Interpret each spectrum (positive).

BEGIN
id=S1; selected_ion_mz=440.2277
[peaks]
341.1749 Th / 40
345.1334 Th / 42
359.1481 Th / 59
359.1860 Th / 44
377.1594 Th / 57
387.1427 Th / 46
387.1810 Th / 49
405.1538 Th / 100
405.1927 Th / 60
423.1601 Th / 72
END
Likely formula C22H30O8 ([M+NH4]+, ion C22H34NO8+). Retention 359 s.

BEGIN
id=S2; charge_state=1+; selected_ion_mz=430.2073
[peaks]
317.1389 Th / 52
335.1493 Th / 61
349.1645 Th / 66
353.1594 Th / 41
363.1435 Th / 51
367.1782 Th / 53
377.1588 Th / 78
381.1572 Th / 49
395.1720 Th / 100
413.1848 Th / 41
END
Likely formula C20H28O9 ([M+NH4]+, ion C20H32NO9+). Retention 395 s.

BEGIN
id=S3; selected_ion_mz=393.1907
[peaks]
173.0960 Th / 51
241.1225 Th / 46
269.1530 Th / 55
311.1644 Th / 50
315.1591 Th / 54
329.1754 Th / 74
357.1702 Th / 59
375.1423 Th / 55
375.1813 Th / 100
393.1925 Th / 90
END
Likely formula C21H28O7 ([M+H]+, ion C21H29O7+). Class: Prenol lipids. Retention 401 s.
Peaks: 173.0960 C12H13O+; 241.1225 C16H17O2+; 311.1644 C20H23O3+ loss of CH6O4; 329.1754 C20H25O4+ loss of CH2O2 + H2O; 357.1702 C21H25O5+ loss of 2 H2O; 375.1813 C21H27O6+ loss of H2O; 393.1925 C21H29O7+ (precursor)

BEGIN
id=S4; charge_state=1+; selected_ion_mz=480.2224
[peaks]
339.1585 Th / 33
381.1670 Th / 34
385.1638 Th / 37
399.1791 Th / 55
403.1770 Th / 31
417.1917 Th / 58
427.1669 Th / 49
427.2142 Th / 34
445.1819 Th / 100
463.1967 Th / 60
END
Likely formula C24H30O9 ([M+NH4]+, ion C24H34NO9+). Retention 407 s.
Peaks: 403.1770 C22H27O7+ loss of C2H7NO2; 417.1917 C23H29O7+ loss of CH5NO2; 463.1967 C24H31O9+ loss of NH3

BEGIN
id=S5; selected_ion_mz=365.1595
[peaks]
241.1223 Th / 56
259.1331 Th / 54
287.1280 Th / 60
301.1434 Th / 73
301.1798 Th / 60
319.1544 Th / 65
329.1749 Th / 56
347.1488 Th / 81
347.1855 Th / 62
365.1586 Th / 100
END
Likely formula C19H24O7 ([M+H]+, ion C19H25O7+). Retention 408 s.
Peaks: 241.1223 C16H17O2+; 259.1331 C16H19O3+; 287.1280 C17H19O4+ loss of C2H6O3; 319.1544 C18H23O5+ loss of CH2O2; 365.1586 C19H25O7+ (precursor)

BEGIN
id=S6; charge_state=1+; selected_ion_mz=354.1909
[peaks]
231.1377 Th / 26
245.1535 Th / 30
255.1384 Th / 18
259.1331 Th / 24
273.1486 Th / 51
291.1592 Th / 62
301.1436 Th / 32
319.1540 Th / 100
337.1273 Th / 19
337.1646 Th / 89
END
Likely formula C18H24O6 ([M+NH4]+, ion C18H28NO6+). Retention 421 s.
Peaks: 231.1377 C15H19O2+; 245.1535 C16H21O2+; 255.1384 C17H19O2+ loss of CH9NO4; 259.1331 C16H19O3+ loss of C2H9NO3; 273.1486 C17H21O3+ loss of CH7NO3; 291.1592 C17H23O4+ loss of CH5NO2; 301.1436 C18H21O4+ loss of 2 H2O + NH3

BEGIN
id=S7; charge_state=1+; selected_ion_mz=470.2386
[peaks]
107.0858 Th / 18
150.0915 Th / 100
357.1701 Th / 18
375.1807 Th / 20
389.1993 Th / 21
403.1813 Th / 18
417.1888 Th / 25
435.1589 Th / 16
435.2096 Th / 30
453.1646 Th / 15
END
Composition C23H36NO9+; not identified further. This scan alone may not settle the call. Retention 439 s.
Peaks: 107.0858 C8H11+; 150.0915 C9H12NO+; 357.1701 C21H25O5+; 375.1807 C21H27O6+ loss of C2H9NO3

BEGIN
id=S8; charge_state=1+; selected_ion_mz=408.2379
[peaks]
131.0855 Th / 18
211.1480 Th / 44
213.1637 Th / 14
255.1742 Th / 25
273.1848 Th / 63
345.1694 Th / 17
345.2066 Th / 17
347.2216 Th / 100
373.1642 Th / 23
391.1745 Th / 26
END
Likely formula C22H30O6 ([M+NH4]+, ion C22H34NO6+). Retention 442 s.

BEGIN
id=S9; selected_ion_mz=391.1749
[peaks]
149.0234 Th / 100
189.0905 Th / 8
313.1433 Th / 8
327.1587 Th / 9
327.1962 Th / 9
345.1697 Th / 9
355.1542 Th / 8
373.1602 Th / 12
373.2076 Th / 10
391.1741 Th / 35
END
Likely formula C21H26O7 ([M+H]+, ion C21H27O7+). Retention 452 s.
Peaks: 149.0234 C8H5O3+; 355.1542 C21H23O5+ loss of 2 H2O; 391.1741 C21H27O7+ (precursor)

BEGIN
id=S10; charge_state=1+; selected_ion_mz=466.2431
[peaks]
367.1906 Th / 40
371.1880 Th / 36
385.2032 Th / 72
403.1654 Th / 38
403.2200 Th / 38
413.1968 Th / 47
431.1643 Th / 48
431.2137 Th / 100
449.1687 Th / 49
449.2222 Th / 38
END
Likely formula C24H32O8 ([M+NH4]+, ion C24H36NO8+). Retention 453 s.
Peaks: 367.1906 C23H27O4+ loss of CH9NO4; 385.2032 C23H29O5+ loss of CH7NO3; 413.1968 C24H29O6+ loss of 2 H2O + NH3

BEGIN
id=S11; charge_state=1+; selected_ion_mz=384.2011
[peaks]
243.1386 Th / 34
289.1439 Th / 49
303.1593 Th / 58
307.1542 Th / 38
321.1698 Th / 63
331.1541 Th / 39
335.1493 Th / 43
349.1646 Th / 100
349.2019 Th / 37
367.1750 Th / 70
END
Composition C19H30NO7+; not identified further. Retention 454 s.
Peaks: 243.1386 C16H19O2+; 289.1439 C17H21O4+ loss of C2H9NO3; 303.1593 C18H23O4+ loss of CH7NO3; 307.1542 C17H23O5+ loss of C2H7NO2; 321.1698 C18H25O5+ loss of CH5NO2; 331.1541 C19H23O5+ loss of 2 H2O + NH3; 335.1493 C18H23O6+ loss of CH7NO

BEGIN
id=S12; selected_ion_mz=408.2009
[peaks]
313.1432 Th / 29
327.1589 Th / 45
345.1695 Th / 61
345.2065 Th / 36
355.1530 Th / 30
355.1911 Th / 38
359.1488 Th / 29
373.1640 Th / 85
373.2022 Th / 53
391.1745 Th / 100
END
Likely formula C21H26O7 ([M+NH4]+, ion C21H30NO7+). Retention 455 s.

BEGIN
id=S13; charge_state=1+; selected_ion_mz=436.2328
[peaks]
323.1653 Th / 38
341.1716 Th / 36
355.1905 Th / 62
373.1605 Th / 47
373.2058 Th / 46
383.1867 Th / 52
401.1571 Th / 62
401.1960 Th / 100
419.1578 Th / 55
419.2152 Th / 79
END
Likely formula C23H30O7 ([M+NH4]+, ion C23H34NO7+). This scan alone may not settle the call. Retention 458 s.
Peaks: 323.1653 C21H23O3+; 355.1905 C22H27O4+ loss of CH7NO3; 383.1867 C23H27O5+ loss of 2 H2O + NH3; 401.1960 C23H29O6+ loss of H2O + NH3

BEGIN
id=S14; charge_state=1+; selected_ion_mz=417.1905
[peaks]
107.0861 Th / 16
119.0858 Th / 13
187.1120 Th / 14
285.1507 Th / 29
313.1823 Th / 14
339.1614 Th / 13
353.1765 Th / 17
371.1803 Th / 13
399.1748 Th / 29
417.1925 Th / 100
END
Likely formula C23H28O7 ([M+H]+, ion C23H29O7+). Retention 481 s.
Peaks: 107.0861 C8H11+; 119.0858 C9H11+; 187.1120 C13H15O+; 353.1765 C22H25O4+ loss of CH2O2 + H2O; 417.1925 C23H29O7+ (precursor)

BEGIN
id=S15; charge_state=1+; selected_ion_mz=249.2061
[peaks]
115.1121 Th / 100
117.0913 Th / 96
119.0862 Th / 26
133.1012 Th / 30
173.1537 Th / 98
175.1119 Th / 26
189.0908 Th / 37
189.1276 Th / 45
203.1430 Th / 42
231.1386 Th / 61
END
Likely formula C13H28O4 ([M+H]+, ion C13H29O4+). Retention 483 s.

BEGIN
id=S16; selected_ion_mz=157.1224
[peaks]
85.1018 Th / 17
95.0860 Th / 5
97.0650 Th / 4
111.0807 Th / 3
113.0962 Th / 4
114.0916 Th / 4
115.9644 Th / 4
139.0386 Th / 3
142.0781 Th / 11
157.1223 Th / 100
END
Composition C9H17O2+; not identified further. Retention 483 s.

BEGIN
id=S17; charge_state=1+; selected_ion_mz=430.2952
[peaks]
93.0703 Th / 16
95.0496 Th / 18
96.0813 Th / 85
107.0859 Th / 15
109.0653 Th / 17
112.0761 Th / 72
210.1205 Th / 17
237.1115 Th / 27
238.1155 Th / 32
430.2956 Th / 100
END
Composition C26H40NO4+; not identified further. This scan alone may not settle the call. Retention 492 s.
Peaks: 93.0703 C7H9+; 95.0496 C6H7O+; 96.0813 C6H10N+; 107.0859 C8H11+; 109.0653 C7H9O+; 112.0761 C6H10NO+; 430.2956 C26H40NO4+ (precursor)

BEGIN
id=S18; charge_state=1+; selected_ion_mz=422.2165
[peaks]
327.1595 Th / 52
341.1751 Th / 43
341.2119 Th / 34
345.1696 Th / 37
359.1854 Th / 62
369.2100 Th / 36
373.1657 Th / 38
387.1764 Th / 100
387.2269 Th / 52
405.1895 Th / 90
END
Likely formula C22H28O7 ([M+NH4]+, ion C22H32NO7+). Retention 497 s.
Peaks: 327.1595 C20H23O4+ loss of C2H9NO3; 341.1751 C21H25O4+ loss of CH7NO3; 359.1854 C21H27O5+ loss of CH5NO2; 373.1657 C21H25O6+ loss of CH7NO

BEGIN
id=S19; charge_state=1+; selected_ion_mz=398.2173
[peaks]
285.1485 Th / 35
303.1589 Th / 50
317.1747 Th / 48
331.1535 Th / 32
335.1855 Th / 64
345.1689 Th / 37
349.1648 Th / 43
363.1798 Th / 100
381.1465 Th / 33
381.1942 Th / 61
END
Likely formula C20H28O7 ([M+NH4]+, ion C20H32NO7+). Retention 502 s.

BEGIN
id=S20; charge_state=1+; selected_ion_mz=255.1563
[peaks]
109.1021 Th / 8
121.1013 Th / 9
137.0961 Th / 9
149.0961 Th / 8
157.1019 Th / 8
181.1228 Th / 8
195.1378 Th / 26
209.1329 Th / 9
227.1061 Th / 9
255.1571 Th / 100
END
Likely formula C12H24O4 ([M+Na]+, ion C12H24NaO4+). Another ion of the same compound would help confirm this. Retention 513 s.
Peaks: 109.1021 C8H13+; 121.1013 C9H13+; 137.0961 C9H13O+; 149.0961 C10H13O+; 181.1228 C11H17O2+ loss of CH7NaO2; 195.1378 C12H19O2+ loss of H5NaO2; 255.1571 C12H24NaO4+ (precursor)

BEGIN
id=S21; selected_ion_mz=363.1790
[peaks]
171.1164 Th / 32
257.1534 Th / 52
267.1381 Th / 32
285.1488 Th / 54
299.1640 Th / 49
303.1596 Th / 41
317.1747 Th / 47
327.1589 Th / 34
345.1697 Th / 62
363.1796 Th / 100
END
Likely formula C20H26O6 ([M+H]+, ion C20H27O6+). Retention 514 s.
Peaks: 267.1381 C18H19O2+ loss of C2H8O4; 285.1488 C18H21O3+ loss of C2H6O3; 303.1596 C18H23O4+ loss of C2H4O2; 345.1697 C20H25O5+ loss of H2O; 363.1796 C20H27O6+ (precursor)

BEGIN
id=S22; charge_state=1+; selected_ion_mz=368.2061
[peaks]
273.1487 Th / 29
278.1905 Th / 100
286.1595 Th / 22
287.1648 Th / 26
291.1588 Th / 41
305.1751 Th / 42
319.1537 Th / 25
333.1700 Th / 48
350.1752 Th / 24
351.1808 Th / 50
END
Likely formula C19H26O6 ([M+NH4]+, ion C19H30NO6+). Retention 515 s.
Peaks: 273.1487 C17H21O3+ loss of C2H9NO3; 287.1648 C18H23O3+ loss of CH7NO3; 305.1751 C18H25O4+ loss of CH5NO2; 333.1700 C19H25O5+ loss of H2O + NH3; 351.1808 C19H27O6+ loss of NH3

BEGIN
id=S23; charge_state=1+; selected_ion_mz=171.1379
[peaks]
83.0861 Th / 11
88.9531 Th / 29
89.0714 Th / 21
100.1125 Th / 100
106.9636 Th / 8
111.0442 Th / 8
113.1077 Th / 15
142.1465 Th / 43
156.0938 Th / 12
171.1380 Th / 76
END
Likely formula C10H18O2 ([M+H]+, ion C10H19O2+). Some main peaks are unassigned, so the spectrum may be mixed. Retention 520 s.

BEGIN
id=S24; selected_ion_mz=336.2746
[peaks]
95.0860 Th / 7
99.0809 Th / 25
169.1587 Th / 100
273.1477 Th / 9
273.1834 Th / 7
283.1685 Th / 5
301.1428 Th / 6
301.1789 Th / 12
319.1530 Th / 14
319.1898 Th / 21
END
Likely formula C17H34O5 ([M+NH4]+, ion C17H38NO5+). This scan alone may not settle the call. Retention 522 s.
Peaks: 95.0860 C7H11+; 99.0809 C6H11O+; 169.1587 C11H21O+

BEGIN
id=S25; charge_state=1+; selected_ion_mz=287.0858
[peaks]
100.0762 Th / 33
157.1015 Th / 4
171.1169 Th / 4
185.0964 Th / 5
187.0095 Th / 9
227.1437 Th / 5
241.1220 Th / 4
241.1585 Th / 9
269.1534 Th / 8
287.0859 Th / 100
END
Fragments with one fitting formula: 171.1169 C13H15+, 157.1015 C12H13+, 100.0762 C5H10NO+. Retention 526 s.

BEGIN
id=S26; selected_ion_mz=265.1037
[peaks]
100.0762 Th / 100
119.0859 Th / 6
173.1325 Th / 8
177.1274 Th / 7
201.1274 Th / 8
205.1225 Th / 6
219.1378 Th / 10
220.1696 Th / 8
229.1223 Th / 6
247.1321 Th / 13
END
Fragments with one fitting formula: 119.0859 C9H11+, 100.0762 C5H10NO+. Retention 529 s.

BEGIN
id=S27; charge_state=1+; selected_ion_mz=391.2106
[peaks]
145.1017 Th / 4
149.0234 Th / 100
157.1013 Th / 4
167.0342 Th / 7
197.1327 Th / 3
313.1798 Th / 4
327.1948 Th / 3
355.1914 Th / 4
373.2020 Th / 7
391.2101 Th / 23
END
Likely formula C22H30O6 ([M+H]+, ion C22H31O6+). Retention 530 s.
Peaks: 149.0234 C8H5O3+; 157.1013 C12H13+; 167.0342 C8H7O4+; 373.2020 C22H29O5+ loss of H2O; 391.2101 C22H31O6+ (precursor)

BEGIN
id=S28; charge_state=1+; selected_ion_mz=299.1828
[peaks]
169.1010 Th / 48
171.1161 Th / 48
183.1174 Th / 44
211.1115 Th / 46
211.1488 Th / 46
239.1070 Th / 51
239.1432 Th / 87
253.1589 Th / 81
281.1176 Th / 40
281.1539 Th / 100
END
Composition C14H28NaO5+; not identified further. Another ion of the same compound would help confirm this. Some main peaks are unassigned, so the spectrum may be mixed. Retention 544 s.

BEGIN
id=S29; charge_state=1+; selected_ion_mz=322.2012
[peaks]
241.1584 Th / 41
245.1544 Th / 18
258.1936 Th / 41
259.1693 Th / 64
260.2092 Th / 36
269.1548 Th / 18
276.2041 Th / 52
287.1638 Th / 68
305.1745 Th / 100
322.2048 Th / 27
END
Likely formula C18H24O4 ([M+NH4]+, ion C18H28NO4+). Retention 550 s.

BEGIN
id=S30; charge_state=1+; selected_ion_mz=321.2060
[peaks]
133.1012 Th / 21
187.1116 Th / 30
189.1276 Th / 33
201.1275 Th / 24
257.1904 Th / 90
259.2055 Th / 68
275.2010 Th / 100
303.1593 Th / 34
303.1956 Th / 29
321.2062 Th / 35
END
Likely formula C19H28O4 ([M+H]+, ion C19H29O4+). Retention 551 s.
Peaks: 133.1012 C10H13+; 187.1116 C13H15O+; 189.1276 C13H17O+; 201.1275 C14H17O+; 257.1904 C18H25O+ loss of CH2O2 + H2O; 259.2055 C18H27O+ loss of CH2O3; 275.2010 C18H27O2+ loss of CH2O2; 303.1956 C19H27O3+ loss of H2O; 321.2062 C19H29O4+ (precursor)

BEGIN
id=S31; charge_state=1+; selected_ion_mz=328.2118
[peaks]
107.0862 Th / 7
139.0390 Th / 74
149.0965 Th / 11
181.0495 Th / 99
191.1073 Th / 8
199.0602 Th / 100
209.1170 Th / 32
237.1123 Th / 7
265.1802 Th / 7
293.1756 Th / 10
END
Likely formula C17H26O5 ([M+NH4]+, ion C17H30NO5+). Retention 551 s.
Peaks: 107.0862 C8H11+; 139.0390 C7H7O3+; 149.0965 C10H13O+; 199.0602 C9H11O5+; 209.1170 C12H17O3+; 265.1802 C16H25O3+ loss of CH5NO2; 293.1756 C17H25O4+ loss of H2O + NH3

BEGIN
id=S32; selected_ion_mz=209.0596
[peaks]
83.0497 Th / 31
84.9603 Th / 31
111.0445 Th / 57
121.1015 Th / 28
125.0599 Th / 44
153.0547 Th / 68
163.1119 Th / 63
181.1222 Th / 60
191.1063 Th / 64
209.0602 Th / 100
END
Fragments with one fitting formula: 83.0497 C5H7O+. Retention 555 s.

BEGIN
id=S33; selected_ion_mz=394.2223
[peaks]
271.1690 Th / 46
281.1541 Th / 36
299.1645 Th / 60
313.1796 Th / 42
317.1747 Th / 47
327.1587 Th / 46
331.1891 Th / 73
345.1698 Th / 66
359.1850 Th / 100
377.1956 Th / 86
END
Likely formula C21H28O6 ([M+NH4]+, ion C21H32NO6+). Retention 561 s.
Peaks: 281.1541 C19H21O2+; 299.1645 C19H23O3+ loss of C2H9NO3; 317.1747 C19H25O4+ loss of C2H7NO2; 345.1698 C20H25O5+ loss of CH7NO

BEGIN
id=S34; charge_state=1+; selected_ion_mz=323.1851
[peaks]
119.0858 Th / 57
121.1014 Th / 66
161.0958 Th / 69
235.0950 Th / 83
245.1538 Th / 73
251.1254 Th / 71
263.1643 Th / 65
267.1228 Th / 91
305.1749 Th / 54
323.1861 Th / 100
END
Likely formula C18H26O5 ([M+H]+, ion C18H27O5+). Retention 561 s.
Candidates for C18H26O5 [M+H]+, with the chance of each: CC=CCC1C(=O)OC2OC3(C)CCC4C(C)CCC1C24OO3 (19%); Barbacenic acid, CC1(CC(=O)O)C(=O)CCC2(C)C1CCC1(O)C(=O)CCC12C (6%); CC(=O)OC1CC(C)C2CC3(O)C(=O)OC24C1C(C)(C)CC34C (3%); other (72%)
Peaks: 119.0858 C9H11+; 121.1014 C9H13+; 161.0958 C11H13O+; 245.1538 C16H21O2+ loss of C2H6O3; 263.1643 C16H23O3+ loss of C2H4O2; 267.1228 C14H19O5+ loss of C4H8; 305.1749 C18H25O4+ loss of H2O; 323.1861 C18H27O5+ (precursor)

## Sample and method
Source given for the study: environmental samples
Instrument: Q Exactive
Preparation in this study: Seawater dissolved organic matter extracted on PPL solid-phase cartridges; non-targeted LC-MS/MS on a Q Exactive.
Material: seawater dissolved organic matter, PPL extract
Extract: PPL solid-phase extraction
Setting: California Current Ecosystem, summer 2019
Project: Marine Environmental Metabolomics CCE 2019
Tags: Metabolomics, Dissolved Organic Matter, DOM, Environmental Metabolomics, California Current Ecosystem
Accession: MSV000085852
